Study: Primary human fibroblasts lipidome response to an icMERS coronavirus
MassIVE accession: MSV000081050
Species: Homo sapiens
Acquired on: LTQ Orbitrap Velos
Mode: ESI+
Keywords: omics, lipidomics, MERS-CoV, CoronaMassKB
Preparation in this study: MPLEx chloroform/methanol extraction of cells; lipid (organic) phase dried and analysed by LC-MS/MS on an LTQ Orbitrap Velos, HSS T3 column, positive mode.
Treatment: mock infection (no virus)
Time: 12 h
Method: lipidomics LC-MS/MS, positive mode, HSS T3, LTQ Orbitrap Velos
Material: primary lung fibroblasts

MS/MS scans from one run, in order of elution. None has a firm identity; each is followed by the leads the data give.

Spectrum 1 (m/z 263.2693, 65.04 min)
132.138,100 [C7H18NO+]
222.977,15
220.975,9
Call: Ion formula probably C14H35N2O2+. Confidence 0.81.

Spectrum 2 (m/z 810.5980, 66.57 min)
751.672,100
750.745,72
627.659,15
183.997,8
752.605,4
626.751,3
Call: Ion formula probably C46H85NO8P+. Some main peaks are unassigned, so the spectrum may be mixed.

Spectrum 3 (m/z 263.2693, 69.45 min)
132.138,100 [C7H18NO+]
222.977,17
220.976,5
Call: Ion formula probably C14H35N2O2+. Confidence 0.81.

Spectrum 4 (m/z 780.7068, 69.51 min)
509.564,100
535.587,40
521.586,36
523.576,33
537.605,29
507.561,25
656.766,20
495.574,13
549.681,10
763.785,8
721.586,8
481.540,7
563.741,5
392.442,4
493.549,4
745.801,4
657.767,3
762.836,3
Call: Ion formula probably C48H94NO6+.

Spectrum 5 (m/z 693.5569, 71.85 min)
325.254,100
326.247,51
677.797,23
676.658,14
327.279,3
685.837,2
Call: Ion formula probably C47H74NaO2+. This scan alone may not settle the call.

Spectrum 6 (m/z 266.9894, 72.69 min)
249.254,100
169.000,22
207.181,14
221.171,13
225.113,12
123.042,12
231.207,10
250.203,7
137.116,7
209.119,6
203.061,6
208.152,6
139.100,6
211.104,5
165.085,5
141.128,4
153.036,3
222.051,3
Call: Likely inorganic or metal-containing ion. This scan alone may not settle the call. Confidence 0.78.

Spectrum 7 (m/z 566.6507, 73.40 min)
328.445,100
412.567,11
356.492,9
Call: Ion formula probably C39H82N+. What was isolated is the M+2 isotope of that ion.

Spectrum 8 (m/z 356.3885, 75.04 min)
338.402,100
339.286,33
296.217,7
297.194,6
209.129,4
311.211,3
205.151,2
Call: Ion formula probably C23H50NO+. This scan alone may not settle the call. Some main peaks are unassigned, so the spectrum may be mixed.

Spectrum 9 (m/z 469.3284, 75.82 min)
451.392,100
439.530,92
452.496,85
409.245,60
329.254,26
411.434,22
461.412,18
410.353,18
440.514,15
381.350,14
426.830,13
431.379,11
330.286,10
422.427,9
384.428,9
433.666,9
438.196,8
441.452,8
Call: Ion formula probably C28H46NaO4+. This ion alone may not settle the call.

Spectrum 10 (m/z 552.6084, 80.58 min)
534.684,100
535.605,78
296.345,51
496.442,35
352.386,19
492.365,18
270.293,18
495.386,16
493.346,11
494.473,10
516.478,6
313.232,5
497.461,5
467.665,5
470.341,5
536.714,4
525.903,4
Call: Ion formula probably C37H78NO+.

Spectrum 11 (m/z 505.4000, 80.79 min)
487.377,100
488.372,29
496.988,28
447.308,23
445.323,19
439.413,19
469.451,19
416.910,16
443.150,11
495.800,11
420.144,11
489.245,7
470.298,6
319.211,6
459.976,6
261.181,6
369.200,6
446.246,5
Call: Ion formula probably C30H53N2O4+. Some main peaks are unassigned, so the spectrum may be mixed.

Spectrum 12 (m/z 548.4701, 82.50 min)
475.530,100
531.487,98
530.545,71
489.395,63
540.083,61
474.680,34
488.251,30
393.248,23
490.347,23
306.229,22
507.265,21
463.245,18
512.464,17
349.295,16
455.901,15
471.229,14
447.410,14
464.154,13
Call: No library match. No confident formula. Neutral losses: C3H9N to 489.395.

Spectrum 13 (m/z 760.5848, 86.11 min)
184.025,100 [C7H6NO5+]
743.721,16
742.913,10
700.220,4
674.918,3
431.278,3
742.200,3
283.211,3
442.474,3
281.116,2
636.818,2
724.716,2
547.511,2
Call: Ion formula probably C42H83NO8P+. Likely class: Glycerophospholipids. Confidence 0.85.

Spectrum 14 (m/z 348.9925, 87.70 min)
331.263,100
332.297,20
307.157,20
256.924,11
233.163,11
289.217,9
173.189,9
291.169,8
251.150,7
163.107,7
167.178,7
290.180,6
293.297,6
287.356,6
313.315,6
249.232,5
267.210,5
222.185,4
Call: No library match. No confident formula.

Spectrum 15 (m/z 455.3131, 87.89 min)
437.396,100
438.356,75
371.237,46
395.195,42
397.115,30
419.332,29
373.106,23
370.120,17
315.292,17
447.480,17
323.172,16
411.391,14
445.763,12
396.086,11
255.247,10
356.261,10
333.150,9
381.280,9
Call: Ion formula probably C27H44NaO4+. This ion alone may not settle the call. Some main peaks are unassigned, so the spectrum may be mixed.
